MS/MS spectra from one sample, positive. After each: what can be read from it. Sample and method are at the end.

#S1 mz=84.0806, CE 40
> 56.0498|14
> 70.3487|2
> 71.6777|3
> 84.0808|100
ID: C5H10N+; most likely C5H9N as [M+H]+. No structure assigned. This scan alone may not settle the call. Confidence 0.73. The spectrum may be mixed. RT = 1526 s.
Peak formulas, by exact mass: 84.0808 = C5H10N+ (precursor); 56.0498 = C3H6N+ (loss of C2H4)
Chance of each structure for C5H9N [M+H]+: 0.34 Pentanenitrile, CCCCC#N; 0.08 2-methyl-1-azabicyclo[1.1.1]pentane, CC1C2CN1C2; 0.05 2-Methylbutyronitrile, CCC(C)C#N; 0.53 none of these

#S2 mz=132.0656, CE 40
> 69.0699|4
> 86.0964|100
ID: Ion formula probably C5H10NO3+. Much of the strong signal is not assigned to this ion. The spectrum may be mixed. RT = 1527 s

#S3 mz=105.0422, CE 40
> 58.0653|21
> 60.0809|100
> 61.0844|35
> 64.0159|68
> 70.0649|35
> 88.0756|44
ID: The ion is C4H6N2Na+. This ion alone may not settle the call. RT = 1530 s

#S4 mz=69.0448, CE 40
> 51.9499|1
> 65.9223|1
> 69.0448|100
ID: Ion formula probably C3H5N2+. Possibly formed in the source. RT = 1550 s

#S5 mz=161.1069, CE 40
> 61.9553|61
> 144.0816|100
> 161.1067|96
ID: C10H13N2+; most likely C10H12N2 as [M+H]+. No structure assigned. This scan alone may not settle the call. Confidence 0.78. The spectrum may be mixed. RT = 1551 s.
Peak formulas, by exact mass: 161.1067 = C10H13N2+ (precursor); 144.0816 = C10H10N+ (loss of NH3)
Chance of each structure for C10H12N2 [M+H]+: 0.27 Tryptamine, NCCc1c[nH]c2ccccc12; 0.04 Anatabine, C1=CCC(c2cccnc2)NC1; 0.03 (2-methyl-3H-indol-5-yl)methanamine, CC1=Nc2ccc(CN)cc2C1; 0.66 none of these

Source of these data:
Sample origin: Mus musculus
MS platform: Thermo Q Exactive Orbitrap
Sample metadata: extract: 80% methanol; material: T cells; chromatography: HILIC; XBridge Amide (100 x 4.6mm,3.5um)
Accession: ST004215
